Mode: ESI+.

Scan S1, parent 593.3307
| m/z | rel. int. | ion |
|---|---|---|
| 126.0911 | 4 |  |
| 166.0864 | 6 | C9H12NO2+ |
| 180.1019 | 4 |  |
| 301.1542 | 5 | C17H21N2O3+ |
| 335.1607 | 4 |  |
| 344.1729 | 6 |  |
| 345.1805 | 69 | C19H25N2O4+ |
| 468.2489 | 100 | C26H34N3O5+ |
| 470.2642 | 40 | C26H36N3O5+ |
| 593.3331 | 18 | C33H45N4O6+ (precursor) |
Result: [M+H]+ of C33H44N4O6; best candidate, uncertain: Urobilinogen, CCC1=C(C)C(Cc2[nH]c(Cc3[nH]c(CC4NC(=O)C(C)=C4CC)c(C)c3CCC(=O)O)c(CCC(=O)O)c2C)NC1=O. Likely class: Tetrapyrroles and derivatives. Retention 4.1 min.
Ranked candidates for C33H44N4O6 [M+H]+: 57% Urobilinogen, CCC1=C(C)C(Cc2[nH]c(Cc3[nH]c(CC4NC(=O)C(C)=C4CC)c(C)c3CCC(=O)O)c(CCC(=O)O)c2C)NC1=O; 4% CCC=C(C)C(Cc1[nH]c(C=C2N=C(CC3NC(=O)C(C)=C3CC)C(C)=C2CCC(=O)O)c(CCC(=O)O)c1C)NC=O; 4% CCC1=C(C)C(Cc2[nH]c(Cc3[nH]c(CC4NC(=O)C(CC)=C4C)c(C)c3CCC(=O)O)c(CCC(=O)O)c2C)NC1=O; 35% something else

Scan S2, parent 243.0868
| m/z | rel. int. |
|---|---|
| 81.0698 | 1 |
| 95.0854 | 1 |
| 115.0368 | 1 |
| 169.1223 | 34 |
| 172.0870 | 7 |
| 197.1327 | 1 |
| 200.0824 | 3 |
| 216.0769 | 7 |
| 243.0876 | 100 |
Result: Ion formula C12H11N4O2+; adduct and structure open. Retention 3.9 min.

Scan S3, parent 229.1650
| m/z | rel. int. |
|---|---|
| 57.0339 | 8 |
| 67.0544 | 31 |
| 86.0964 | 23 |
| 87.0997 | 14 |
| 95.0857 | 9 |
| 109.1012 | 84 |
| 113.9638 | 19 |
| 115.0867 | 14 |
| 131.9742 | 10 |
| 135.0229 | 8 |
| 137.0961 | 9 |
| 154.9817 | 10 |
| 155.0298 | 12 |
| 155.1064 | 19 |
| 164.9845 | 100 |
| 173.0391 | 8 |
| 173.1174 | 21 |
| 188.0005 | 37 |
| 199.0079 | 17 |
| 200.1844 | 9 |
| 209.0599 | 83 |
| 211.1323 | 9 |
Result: Ion formula C10H21N4O2+; adduct and structure open. This scan alone may not settle the call. Much of the strong signal is not assigned to this ion. Retention 4.2 min.

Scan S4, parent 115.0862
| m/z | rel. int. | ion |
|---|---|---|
| 56.0498 | 3 | C3H6N+ (loss of C2H5NO) |
| 58.0654 | 21 | C3H8N+ (loss of C2H3NO) |
| 87.0917 | 14 | C4H11N2+ (loss of CO) |
| 115.0865 | 100 | C5H11N2O+ (precursor) |
Result: [M+H]+ of C5H10N2O; best candidate, uncertain: 1,3-Dimethyl-2-imidazolidinone, CN1CCN(C)C1=O. Retention 4.1 min.
Ranked candidates for C5H10N2O [M+H]+: 68% 1,3-Dimethyl-2-imidazolidinone, CN1CCN(C)C1=O; 7% 1-methylpiperazin-2-one, CN1CCNCC1=O; 25% something else

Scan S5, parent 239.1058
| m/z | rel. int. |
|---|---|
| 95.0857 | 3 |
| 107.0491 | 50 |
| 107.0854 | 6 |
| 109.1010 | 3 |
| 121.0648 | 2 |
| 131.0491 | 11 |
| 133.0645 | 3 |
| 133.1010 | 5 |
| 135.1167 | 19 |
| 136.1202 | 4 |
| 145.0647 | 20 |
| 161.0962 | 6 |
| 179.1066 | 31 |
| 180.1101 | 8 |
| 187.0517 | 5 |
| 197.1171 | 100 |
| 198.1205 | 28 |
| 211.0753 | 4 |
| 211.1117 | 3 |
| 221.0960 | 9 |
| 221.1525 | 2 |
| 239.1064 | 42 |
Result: Ion formula C16H15O2+; adduct and structure open. Retention 3.9 min.

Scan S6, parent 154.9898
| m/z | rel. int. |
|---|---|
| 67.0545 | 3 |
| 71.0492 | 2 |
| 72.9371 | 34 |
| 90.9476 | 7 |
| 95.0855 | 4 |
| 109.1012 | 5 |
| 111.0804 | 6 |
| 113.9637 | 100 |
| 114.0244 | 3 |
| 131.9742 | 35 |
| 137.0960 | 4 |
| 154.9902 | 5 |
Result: Likely inorganic or metal-containing ion. Retention 4.0 min.

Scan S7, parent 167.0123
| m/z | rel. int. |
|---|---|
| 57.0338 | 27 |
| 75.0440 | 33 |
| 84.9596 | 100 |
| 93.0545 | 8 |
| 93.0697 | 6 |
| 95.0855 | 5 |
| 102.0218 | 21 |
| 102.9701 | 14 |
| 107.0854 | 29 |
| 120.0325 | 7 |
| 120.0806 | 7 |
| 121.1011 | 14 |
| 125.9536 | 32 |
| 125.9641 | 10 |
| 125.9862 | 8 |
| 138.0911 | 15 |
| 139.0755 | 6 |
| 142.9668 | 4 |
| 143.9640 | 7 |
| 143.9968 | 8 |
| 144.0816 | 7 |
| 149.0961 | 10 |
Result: Likely inorganic or metal-containing ion. This scan alone may not settle the call. Retention 3.9 min.

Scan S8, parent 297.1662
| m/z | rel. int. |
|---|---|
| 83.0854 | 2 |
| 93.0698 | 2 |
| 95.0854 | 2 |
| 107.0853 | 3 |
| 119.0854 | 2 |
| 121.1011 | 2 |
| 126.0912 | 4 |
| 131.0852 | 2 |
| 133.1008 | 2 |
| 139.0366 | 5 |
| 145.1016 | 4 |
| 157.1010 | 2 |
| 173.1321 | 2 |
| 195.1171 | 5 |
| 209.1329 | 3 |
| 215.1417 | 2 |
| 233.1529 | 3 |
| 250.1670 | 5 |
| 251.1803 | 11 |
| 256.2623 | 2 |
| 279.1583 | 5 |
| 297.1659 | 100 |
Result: Tentative composition C14H26NaO5+. This scan alone may not settle the call. Retention 4.0 min.

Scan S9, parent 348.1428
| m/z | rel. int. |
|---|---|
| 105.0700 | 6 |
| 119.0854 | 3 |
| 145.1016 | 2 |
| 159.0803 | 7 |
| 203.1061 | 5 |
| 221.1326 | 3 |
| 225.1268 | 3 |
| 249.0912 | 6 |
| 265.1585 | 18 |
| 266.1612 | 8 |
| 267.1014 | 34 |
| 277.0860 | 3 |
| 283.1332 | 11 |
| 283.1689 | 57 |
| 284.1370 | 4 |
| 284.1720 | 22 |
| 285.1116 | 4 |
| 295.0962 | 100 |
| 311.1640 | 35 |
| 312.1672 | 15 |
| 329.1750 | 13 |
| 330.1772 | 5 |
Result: Tentative composition C18H22NO6+. Much of the strong signal is not assigned to this ion. Retention 3.9 min.

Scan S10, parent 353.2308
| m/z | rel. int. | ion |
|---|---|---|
| 81.0699 | 12 | C6H9+ |
| 95.0856 | 14 | C7H11+ |
| 107.0855 | 8 | C8H11+ |
| 109.1012 | 12 | C8H13+ |
| 121.1011 | 10 | C9H13+ |
| 126.0915 | 10 |  |
| 131.0857 | 10 | C10H11+ |
| 133.1010 | 12 | C10H13+ |
| 135.1169 | 8 | C10H15+ |
| 140.1434 | 16 |  |
| 145.1013 | 18 | C11H13+ |
| 147.0442 | 8 | C9H7O2+ |
| 147.1168 | 25 | C11H15+ |
| 158.1540 | 10 |  |
| 193.1220 | 10 | C12H17O2+ |
| 196.0968 | 100 |  |
| 221.1534 | 11 | C14H21O2+ |
| 253.1948 | 27 | C19H25+ |
| 255.2105 | 9 | C19H27+ (loss of CH6O5) |
| 271.2054 | 32 | C19H27O+ (loss of CH6O4) |
| 289.2159 | 25 | C19H29O2+ (loss of CH2O2 + H2O) |
| 299.2003 | 11 | C20H27O2+ (loss of 3 H2O) |
Result: Ion C20H33O5+, likely [M+H]+ of C20H32O5; structure open. Retention 4.1 min.

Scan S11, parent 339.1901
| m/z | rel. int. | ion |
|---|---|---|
| 55.0547 | 2 |  |
| 81.0701 | 3 |  |
| 85.0647 | 3 |  |
| 93.0699 | 3 |  |
| 95.0859 | 3 |  |
| 107.0854 | 4 |  |
| 109.1012 | 4 |  |
| 111.0803 | 2 |  |
| 121.1008 | 3 |  |
| 123.0809 | 2 |  |
| 123.1163 | 2 |  |
| 126.0916 | 7 | C7H12NO+ |
| 136.0762 | 2 |  |
| 147.1168 | 2 |  |
| 149.0952 | 2 |  |
| 164.0705 | 100 | C9H10NO2+ |
| 167.1062 | 2 |  |
| 182.0812 | 48 | C9H12NO3+ |
| 209.0780 | 2 |  |
| 275.1286 | 3 |  |
| 321.1673 | 3 |  |
Result: Tentative composition C17H27N2O5+. This ion alone may not settle the call. Retention 4.0 min.

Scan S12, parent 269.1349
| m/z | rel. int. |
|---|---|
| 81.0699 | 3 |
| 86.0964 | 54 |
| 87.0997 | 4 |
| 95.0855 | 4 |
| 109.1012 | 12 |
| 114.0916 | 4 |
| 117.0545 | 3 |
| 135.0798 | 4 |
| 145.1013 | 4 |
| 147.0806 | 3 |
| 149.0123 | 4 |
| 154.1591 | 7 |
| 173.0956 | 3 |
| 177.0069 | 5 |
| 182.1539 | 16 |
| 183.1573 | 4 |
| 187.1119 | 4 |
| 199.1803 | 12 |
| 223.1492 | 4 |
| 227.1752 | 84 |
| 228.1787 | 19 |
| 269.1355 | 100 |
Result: Low-mass fragments fit 109.1012 C8H13+. Retention 4.0 min.

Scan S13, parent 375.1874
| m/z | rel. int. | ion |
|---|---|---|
| 84.0810 | 2 |  |
| 86.0968 | 2 |  |
| 121.1015 | 3 |  |
| 164.0681 | 4 |  |
| 178.0838 | 100 | C8H13NNaO2+ |
| 192.0989 | 10 | C9H15NNaO2+ |
| 193.1074 | 4 | C8H17O5+ |
| 194.1153 | 36 | C9H17NNaO2+ |
| 196.0940 | 3 |  |
| 204.0634 | 4 | C9H11NNaO3+ |
| 205.0708 | 70 | C9H12NNaO3+• |
| 206.0789 | 8 | C9H13NNaO3+ |
| 225.0977 | 3 |  |
| 232.0939 | 2 |  |
| 375.1874 | 80 | C18H28N2NaO5+ (precursor) |
Result: Tentative composition C18H28N2NaO5+. Retention 3.9 min.

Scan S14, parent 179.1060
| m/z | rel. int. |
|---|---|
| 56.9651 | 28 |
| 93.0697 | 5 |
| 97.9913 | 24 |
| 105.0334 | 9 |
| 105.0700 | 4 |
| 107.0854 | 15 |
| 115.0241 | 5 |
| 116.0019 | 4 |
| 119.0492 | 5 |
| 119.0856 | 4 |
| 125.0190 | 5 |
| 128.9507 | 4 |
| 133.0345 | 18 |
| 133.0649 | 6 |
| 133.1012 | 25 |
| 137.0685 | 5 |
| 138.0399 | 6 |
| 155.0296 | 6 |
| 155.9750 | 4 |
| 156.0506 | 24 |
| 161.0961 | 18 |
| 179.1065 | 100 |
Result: Ion C11H15O2+, likely [M+H]+ of C11H14O2; structure open. Retention 4.0 min.

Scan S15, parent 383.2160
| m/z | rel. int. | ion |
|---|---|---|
| 95.0856 | 3 |  |
| 110.0600 | 7 | C6H8NO+ |
| 110.0966 | 3 |  |
| 127.1116 | 4 |  |
| 138.0913 | 27 | C8H12NO+ |
| 140.1071 | 9 | C8H14NO+ |
| 162.0549 | 2 |  |
| 170.1176 | 100 | C9H16NO2+ |
| 182.0811 | 38 | C9H12NO3+ |
| 194.0808 | 4 |  |
| 208.0969 | 2 |  |
| 226.1071 | 2 |  |
| 241.1062 | 2 |  |
| 333.1823 | 4 |  |
| 365.1970 | 7 |  |
Result: Ion C19H31N2O6+, likely [M+H]+ of C19H30N2O6; structure open. Retention 3.8 min.

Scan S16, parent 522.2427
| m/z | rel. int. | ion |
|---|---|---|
| 83.0855 | 6 | C6H11+ |
| 86.0965 | 17 | C5H12N+ |
| 88.0757 | 11 | C4H10NO+ |
| 126.0912 | 36 | C7H12NO+ |
| 168.0652 | 23 | C8H10NO3+ |
| 182.0812 | 11 | C9H12NO3+ |
| 212.1279 | 5 | C11H18NO3+ |
| 233.0921 | 24 | C12H13N2O3+ |
| 276.0869 | 20 | C14H14NO5+ |
| 291.0989 | 19 |  |
| 292.1047 | 29 | C14H16N2O5+• |
| 293.1125 | 18 | C14H17N2O5+ |
| 294.0955 | 20 |  |
| 309.1074 | 27 | C14H17N2O6+ |
| 311.1244 | 14 | C14H19N2O6+ |
| 323.1593 | 15 | C16H23N2O5+ |
| 333.1463 | 6 |  |
| 343.1292 | 5 | C18H19N2O5+ |
| 361.1403 | 30 | C18H21N2O6+ |
| 379.1498 | 100 | C18H23N2O7+ |
| 468.2116 | 26 | C25H30N3O6+ (loss of 3 H2O) |
| 486.2234 | 13 | C25H32N3O7+ (loss of 2 H2O) |
Result: Tentative composition C25H36N3O9+. This ion alone may not settle the call. Retention 3.9 min.

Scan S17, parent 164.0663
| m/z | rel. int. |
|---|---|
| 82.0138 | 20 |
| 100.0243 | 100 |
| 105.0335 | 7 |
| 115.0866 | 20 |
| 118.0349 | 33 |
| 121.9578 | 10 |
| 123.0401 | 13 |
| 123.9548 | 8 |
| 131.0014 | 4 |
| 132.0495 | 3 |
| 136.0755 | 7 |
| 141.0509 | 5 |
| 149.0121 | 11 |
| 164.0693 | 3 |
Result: No confident match or formula. Retention 3.9 min.

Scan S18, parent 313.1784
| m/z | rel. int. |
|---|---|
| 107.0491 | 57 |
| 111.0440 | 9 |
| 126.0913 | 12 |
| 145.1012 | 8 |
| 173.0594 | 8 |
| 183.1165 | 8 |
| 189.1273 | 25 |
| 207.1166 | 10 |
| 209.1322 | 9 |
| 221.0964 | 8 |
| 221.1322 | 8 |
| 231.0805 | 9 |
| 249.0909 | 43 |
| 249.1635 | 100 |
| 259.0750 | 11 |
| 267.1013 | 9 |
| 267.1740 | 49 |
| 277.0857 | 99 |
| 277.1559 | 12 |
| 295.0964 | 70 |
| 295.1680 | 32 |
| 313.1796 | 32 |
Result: Ion formula C20H25O3+; adduct and structure open. Retention 4.0 min.

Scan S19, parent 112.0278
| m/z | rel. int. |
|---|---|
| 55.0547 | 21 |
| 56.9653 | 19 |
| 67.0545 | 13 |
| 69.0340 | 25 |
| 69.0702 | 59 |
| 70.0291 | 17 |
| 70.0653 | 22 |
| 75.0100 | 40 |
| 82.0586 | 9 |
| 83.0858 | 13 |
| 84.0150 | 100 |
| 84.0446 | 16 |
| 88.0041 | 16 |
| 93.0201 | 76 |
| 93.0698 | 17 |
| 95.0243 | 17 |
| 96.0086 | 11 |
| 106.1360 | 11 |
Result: Low-mass fragments fit 95.0243 C4H3N2O+, 70.0291 C3H4NO+. Retention 4.1 min.

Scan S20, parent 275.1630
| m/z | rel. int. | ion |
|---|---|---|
| 81.0699 | 3 | C6H9+ |
| 95.0854 | 5 | C7H11+ |
| 97.0648 | 4 | C6H9O+ |
| 107.0491 | 11 | C7H7O+ |
| 107.0856 | 2 | C8H11+ |
| 109.0648 | 3 | C7H9O+ |
| 109.1012 | 10 | C8H13+ |
| 121.0647 | 5 | C8H9O+ |
| 121.1011 | 3 | C9H13+ |
| 133.0647 | 13 | C9H9O+ |
| 147.0804 | 43 | C10H11O+ |
| 147.1167 | 3 | C11H15+ |
| 159.0804 | 11 | C11H11O+ |
| 159.1164 | 2 | C12H15+ |
| 173.0962 | 13 | C12H13O+ |
| 173.1316 | 2 | C13H17+ |
| 211.1476 | 4 | C16H19+ (loss of CH2O2 + H2O) |
| 229.1586 | 35 | C16H21O+ (loss of CH2O2) |
| 229.1922 | 4 |  |
| 239.1431 | 2 | C17H19O+ (loss of 2 H2O) |
| 257.1539 | 4 | C17H21O2+ (loss of H2O) |
| 275.1638 | 100 | C17H23O3+ (precursor) |
Result: [M+H]+ of C17H22O3; best candidate, uncertain: Podocarpic acid, CC1(C(=O)O)CCCC2(C)c3cc(O)ccc3CCC12. Likely class: Prenol lipids. Retention 4.1 min.
Ranked candidates for C17H22O3 [M+H]+: 62% Podocarpic acid, CC1(C(=O)O)CCCC2(C)c3cc(O)ccc3CCC12; 9% 13-Hydroxy-8,11,13-podocarpatrien-18-oic acid, CC1(C(=O)O)CCCC2(C)c3ccc(O)cc3CCC12; 7% CC12CCC(=O)C=C1CCC1C2=CCCC1(C)C(=O)O; 22% something else

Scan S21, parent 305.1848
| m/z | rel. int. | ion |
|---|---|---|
| 95.0854 | 6 | C7H11+ |
| 108.0808 | 5 | C7H10N+ |
| 124.0757 | 6 | C7H10NO+ |
| 138.0913 | 16 | C8H12NO+ |
| 166.0862 | 29 | C9H12NO2+ |
| 168.1016 | 5 | C9H14NO2+ |
| 180.1018 | 100 | C10H14NO2+ |
| 215.1427 | 2 |  |
| 231.0801 | 7 |  |
| 245.1648 | 20 | C15H21N2O+ (loss of C2H4O2) |
| 249.0909 | 41 |  |
| 257.0960 | 8 |  |
| 269.0963 | 17 |  |
| 287.1066 | 31 |  |
| 305.1867 | 4 | C17H25N2O3+ (precursor) |
Result: Ion formula C17H25N2O3+; adduct and structure open. This scan alone may not settle the call. Retention 3.9 min.

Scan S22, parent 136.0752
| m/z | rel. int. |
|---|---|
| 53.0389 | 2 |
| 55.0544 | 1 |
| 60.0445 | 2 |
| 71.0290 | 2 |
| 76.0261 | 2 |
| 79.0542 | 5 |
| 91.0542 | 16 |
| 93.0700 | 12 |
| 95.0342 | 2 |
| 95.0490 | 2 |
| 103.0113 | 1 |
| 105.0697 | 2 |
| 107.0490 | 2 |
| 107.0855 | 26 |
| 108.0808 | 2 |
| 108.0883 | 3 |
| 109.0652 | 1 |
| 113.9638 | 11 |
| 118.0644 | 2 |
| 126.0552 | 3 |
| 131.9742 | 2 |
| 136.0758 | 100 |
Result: Ion formula C8H10NO+; adduct and structure open. Retention 3.9 min.

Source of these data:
Species: Mandrillus sphinx
Instrument: Q Exactive
Method: LC-MS/MS, Q Exactive, DDA
Extract: 50% methanol
Material: feces
Project: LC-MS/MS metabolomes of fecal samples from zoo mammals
Keywords: Feces
